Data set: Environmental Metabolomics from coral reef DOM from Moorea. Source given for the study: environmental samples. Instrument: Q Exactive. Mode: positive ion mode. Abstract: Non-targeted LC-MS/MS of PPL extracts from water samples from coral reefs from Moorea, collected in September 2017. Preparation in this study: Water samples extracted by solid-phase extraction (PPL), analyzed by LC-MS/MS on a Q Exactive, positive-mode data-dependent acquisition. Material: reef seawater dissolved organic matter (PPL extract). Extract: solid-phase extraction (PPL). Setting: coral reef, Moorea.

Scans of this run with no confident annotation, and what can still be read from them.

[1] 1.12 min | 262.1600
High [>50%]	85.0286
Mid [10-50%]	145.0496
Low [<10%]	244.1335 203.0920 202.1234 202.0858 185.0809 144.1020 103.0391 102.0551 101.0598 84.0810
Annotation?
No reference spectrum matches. No confident formula. Small ions: 144.1020 C7H14NO2+, 85.0286 C4H5O2+.

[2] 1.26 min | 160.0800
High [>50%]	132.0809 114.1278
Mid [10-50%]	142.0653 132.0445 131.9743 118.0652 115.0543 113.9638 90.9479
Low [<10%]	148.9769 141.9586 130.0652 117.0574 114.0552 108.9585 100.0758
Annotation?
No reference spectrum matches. No confident formula.

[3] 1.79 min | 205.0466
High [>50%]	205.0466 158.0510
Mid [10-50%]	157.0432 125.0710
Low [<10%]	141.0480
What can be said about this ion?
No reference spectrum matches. Tentative formulas, best first: C7H13N2OS2+ (score 0.75, explains 100%). If C7H13N2OS2+: main product ions: 157.0432 C6H9N2OS+, 125.0710 C6H9N2O+. Neutral losses: CH4S to 157.0432.
